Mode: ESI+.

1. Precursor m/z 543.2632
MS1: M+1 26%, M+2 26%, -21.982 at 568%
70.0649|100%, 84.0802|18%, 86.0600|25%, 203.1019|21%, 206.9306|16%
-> Likely Leu-Glu, CC(C)CC(N)C(=O)NC(CCC(=O)O)C(=O)O or a close isomer (C11H20N2O5, [2M+Na]+). This ion alone may not settle the call. It comes off at 9.2 min. Energy setting: 50.

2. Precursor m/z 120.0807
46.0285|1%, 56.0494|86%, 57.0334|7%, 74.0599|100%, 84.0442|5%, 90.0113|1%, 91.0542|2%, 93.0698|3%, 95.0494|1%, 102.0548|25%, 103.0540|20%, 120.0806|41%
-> The ion is C8H10N+. The spectrum may be mixed. It comes off at 9.3 min. Energy setting: 50.

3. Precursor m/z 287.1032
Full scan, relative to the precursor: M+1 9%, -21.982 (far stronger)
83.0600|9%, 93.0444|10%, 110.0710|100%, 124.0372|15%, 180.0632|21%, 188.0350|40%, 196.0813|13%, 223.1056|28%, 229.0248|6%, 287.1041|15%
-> C10H20N2NaO4S+; most likely C10H20N2O4S as [M+Na]+. No structure assigned. This scan alone may not settle the call. It comes off at 9.2 min. Energy setting: 50.
Chance of each structure for C10H20N2O4S [M+Na]+: CC(C)C(N)C(=O)NC(CC[S+](C)[O-])C(=O)O 22%; CC(C)C(NC(=O)C(N)CCS(C)=O)C(=O)O (in silico) 5%; something else 73%

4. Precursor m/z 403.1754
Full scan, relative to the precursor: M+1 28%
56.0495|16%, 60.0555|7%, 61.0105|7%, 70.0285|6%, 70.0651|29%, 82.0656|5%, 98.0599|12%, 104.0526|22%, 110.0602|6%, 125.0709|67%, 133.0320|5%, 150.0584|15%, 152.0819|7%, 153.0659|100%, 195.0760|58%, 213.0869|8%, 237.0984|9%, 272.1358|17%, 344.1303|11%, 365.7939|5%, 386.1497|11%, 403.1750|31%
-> Precursor loses NH3 to 386.1497. Fragments with one fitting formula: 153.0659 C7H9N2O2+, 152.0819 C7H10N3O+, 125.0709 C6H9N2O+, 110.0602 C6H8NO+, 98.0599 C5H8NO+, 70.0651 C4H8N+, 70.0285 C3H4NO+, 56.0495 C3H6N+. Tentative formulas, best first: C15H27N6O5S+ (93% of fragment height); C23H23N4O3+ (68% of fragment height). If right, neutral C15H26N6O5S, [M+H]+. It comes off at 9.2 min. Energy setting: 50.

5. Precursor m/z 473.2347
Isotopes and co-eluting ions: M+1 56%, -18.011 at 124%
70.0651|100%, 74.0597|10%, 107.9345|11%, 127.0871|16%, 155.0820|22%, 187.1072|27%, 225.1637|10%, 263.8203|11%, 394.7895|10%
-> Fragments with one fitting formula: 74.0597 C3H8NO+, 70.0651 C4H8N+. It comes off at 9.2 min. Energy setting: 50.

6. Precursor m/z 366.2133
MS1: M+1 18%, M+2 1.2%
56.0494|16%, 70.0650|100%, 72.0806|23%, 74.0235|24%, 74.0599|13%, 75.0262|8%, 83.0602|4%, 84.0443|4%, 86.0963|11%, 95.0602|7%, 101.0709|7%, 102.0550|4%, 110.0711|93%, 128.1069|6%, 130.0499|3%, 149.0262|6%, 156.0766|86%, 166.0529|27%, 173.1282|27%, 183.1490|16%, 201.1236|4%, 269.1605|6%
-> Tentatively CCC(C)C(NC(=O)C1CCCN1)C(=O)NC(Cc1cnc[nH]1)C(=O)O or a related isomer (C17H27N5O4, [M+H]+). It comes off at 9.3 min. Energy setting: 50.
Chance of each structure for C17H27N5O4 [M+H]+: CCC(C)C(NC(=O)C1CCCN1)C(=O)NC(Cc1cnc[nH]1)C(=O)O 18%; CC(C)CC(NC(=O)C1CCCN1)C(=O)NC(Cc1cnc[nH]1)C(=O)O 8%; something else 74%

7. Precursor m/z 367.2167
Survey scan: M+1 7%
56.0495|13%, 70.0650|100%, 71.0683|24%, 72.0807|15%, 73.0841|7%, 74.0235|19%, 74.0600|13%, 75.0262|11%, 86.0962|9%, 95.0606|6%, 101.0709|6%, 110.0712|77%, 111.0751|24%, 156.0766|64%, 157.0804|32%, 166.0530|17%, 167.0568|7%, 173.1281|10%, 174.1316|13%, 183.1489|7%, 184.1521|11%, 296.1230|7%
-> Tentatively CCC(C)C(NC(=O)C1CCCN1)C(=O)NC(Cc1cnc[nH]1)C(=O)O or a related isomer (C17H27N5O4, [M+H]+). The selected precursor is its M+1 isotope peak. It comes off at 9.3 min. Energy setting: 50.

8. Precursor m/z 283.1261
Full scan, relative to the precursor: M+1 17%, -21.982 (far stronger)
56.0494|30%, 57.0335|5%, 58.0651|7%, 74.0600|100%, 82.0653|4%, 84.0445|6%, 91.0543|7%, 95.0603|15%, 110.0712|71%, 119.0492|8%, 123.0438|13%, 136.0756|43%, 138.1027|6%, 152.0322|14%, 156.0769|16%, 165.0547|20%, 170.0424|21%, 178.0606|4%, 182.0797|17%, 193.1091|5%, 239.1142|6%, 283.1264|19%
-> C11H20N2NaO5+; most likely C11H20N2O5 as [M+Na]+. No structure assigned. Likely class: Carboxylic acids and derivatives. This scan alone may not settle the call. It comes off at 9.2 min. Energy setting: 50.

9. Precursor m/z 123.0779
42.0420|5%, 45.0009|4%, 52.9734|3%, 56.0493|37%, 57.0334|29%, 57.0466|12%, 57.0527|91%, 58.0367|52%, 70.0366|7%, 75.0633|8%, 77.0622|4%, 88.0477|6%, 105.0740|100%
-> Fragments with one fitting formula: 57.0334 C3H5O+, 56.0493 C3H6N+. The spectrum may be mixed. It comes off at 9.2 min. Energy setting: 50.

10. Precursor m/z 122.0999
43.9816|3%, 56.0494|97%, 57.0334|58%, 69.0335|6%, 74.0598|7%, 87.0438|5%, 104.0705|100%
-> Not annotated. The spectrum may be mixed. It comes off at 9.2 min. Energy setting: 50.

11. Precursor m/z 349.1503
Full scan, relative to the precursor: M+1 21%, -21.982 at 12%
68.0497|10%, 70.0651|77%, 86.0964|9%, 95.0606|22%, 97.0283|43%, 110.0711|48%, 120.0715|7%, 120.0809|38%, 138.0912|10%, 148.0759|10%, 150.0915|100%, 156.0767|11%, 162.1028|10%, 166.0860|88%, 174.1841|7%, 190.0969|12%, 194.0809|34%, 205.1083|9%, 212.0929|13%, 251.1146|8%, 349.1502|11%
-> Best ion formula, uncertain: C16H21N4O5+. It comes off at 9.2 min. Energy setting: 50.

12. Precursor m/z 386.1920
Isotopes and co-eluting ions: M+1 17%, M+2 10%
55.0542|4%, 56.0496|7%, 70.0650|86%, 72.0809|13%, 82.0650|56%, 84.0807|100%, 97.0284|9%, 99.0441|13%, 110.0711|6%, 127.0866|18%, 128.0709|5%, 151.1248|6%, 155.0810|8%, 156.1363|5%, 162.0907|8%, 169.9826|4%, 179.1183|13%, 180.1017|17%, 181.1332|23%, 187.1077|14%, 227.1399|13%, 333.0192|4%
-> Best ion formula, uncertain: C17H28N3O7+. This spectrum alone may not be enough to confirm it. It comes off at 9.3 min. Energy setting: 50.

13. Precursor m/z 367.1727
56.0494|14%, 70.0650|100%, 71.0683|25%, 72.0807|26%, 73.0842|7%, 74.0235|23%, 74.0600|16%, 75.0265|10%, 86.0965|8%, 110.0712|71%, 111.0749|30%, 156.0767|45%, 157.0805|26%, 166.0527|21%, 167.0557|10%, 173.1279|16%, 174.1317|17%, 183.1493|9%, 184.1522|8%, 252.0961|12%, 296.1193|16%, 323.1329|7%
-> C14H28N3O6S+; most likely C14H27N3O6S as [M+H]+. No structure assigned. The selected precursor is its M+1 isotope peak. The spectrum may be mixed. It comes off at 9.2 min. Energy setting: 50.

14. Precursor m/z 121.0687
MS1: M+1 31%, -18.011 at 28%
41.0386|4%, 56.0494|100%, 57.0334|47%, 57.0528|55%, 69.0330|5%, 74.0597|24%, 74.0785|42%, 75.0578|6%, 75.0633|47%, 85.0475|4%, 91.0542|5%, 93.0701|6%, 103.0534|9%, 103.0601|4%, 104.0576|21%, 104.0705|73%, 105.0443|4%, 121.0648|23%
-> Precursor loses CH2O2 to 75.0633, CH2O2 + H2O to 57.0528. The ion is C4H10NO3+. The selected precursor is its M+1 isotope peak. It comes off at 9.2 min. Energy setting: 50.

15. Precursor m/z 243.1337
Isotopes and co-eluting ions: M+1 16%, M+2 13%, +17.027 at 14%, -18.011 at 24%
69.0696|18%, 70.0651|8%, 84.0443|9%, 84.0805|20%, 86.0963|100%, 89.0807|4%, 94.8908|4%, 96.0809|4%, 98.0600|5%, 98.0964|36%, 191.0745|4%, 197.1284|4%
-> The ion is C11H19N2O4+. This scan alone may not settle the call. It comes off at 9.2 min. Energy setting: 50.

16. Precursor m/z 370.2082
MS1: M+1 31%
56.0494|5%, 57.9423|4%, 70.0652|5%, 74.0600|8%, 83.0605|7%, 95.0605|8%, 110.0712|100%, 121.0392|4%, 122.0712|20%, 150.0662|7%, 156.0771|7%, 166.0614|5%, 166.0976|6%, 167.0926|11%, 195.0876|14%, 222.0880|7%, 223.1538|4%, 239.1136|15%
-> Tentatively CCC(C)C(NC(=O)C(Cc1cnc[nH]1)NC(=O)C(N)C(C)O)C(=O)O or a related isomer (C16H27N5O5, [M+H]+). It comes off at 9.2 min. Energy setting: 50.

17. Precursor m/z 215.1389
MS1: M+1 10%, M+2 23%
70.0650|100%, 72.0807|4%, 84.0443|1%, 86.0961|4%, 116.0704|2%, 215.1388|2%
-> Likely H-Pro-Val-OH, CC(C)C(NC(=O)C1CCCN1)C(=O)O or a close isomer (C10H18N2O3, [M+H]+). Likely class: Carboxylic acids and derivatives. It comes off at 9.2 min. Energy setting: 50.
Chance of each structure for C10H18N2O3 [M+H]+: H-Pro-Val-OH, CC(C)C(NC(=O)C1CCCN1)C(=O)O 78%; something else 22%

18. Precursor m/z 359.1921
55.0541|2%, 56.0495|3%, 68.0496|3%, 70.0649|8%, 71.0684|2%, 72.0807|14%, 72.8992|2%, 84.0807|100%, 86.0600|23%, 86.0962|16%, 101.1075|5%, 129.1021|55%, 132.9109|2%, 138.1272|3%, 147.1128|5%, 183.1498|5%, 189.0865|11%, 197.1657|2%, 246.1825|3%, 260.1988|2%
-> C15H27N4O6+; most likely C15H26N4O6 as [M+H]+. No structure assigned. The spectrum may be mixed. It comes off at 9.2 min. Energy setting: 50.

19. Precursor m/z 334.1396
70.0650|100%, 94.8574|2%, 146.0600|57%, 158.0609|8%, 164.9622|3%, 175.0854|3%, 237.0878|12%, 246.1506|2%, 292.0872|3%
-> C16H20N3O5+; most likely C16H19N3O5 as [M+H]+. No structure assigned. It comes off at 9.2 min. Energy setting: 50.
Chance of each structure for C16H19N3O5 [M+H]+: O=C(O)C(CC1(O)C(=O)Nc2ccccc21)NC(=O)C1CCCN1 (in silico) 16%; something else 84%

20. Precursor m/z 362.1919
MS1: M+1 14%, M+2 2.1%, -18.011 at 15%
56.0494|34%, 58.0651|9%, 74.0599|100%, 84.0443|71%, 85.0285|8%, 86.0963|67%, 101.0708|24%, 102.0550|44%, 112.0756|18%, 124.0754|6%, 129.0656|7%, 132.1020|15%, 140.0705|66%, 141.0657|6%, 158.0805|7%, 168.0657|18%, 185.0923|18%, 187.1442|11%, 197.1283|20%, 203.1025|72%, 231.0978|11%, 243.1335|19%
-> Tentatively Thr-Glu-Ile, CCC(C)C(NC(=O)C(CCC(=O)O)NC(=O)C(N)C(C)O)C(=O)O or a related isomer (C15H27N3O7, [M+H]+). It comes off at 9.2 min. Energy setting: 50.
Chance of each structure for C15H27N3O7 [M+H]+: Thr-Glu-Ile, CCC(C)C(NC(=O)C(CCC(=O)O)NC(=O)C(N)C(C)O)C(=O)O 17%; Thr-Ile-Glu, CCC(C)C(NC(=O)C(N)C(C)O)C(=O)NC(CCC(=O)O)C(=O)O 3%; something else 80%

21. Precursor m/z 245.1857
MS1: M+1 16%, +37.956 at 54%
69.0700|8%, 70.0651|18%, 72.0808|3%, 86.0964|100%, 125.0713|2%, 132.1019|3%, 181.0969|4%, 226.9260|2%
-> Tentatively H-Leu-Ile-OH, CCC(C)C(NC(=O)C(N)CC(C)C)C(=O)O or a related isomer (C12H24N2O3, [M+H]+). It comes off at 9.2 min. Energy setting: 50.

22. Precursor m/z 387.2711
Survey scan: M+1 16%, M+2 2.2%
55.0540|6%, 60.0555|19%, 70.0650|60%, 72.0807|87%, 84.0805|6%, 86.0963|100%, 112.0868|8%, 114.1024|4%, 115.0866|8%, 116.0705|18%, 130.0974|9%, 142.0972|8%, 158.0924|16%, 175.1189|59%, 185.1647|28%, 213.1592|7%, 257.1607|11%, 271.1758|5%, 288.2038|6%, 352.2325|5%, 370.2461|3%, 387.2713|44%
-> Tentatively VIR, CCC(C)C(NC(=O)C(N)C(C)C)C(=O)NC(CCCN=C(N)N)C(=O)O or a related isomer (C17H34N6O4, [M+H]+). It comes off at 9.3 min. Energy setting: 50.
Chance of each structure for C17H34N6O4 [M+H]+: VIR, CCC(C)C(NC(=O)C(N)C(C)C)C(=O)NC(CCCN=C(N)N)C(=O)O 18%; valylleucylarginine, CC(C)CC(NC(=O)C(N)C(C)C)C(=O)NC(CCCN=C(N)N)C(=O)O 10%; something else 72%

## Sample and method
Organism or sample type: Escherichia coli
MS platform: Thermo Orbitrap Exploris 240
Sample metadata: time: 0 h; material: culture supernatant; strain: clinical isolate; dose: 4x MIC
Project: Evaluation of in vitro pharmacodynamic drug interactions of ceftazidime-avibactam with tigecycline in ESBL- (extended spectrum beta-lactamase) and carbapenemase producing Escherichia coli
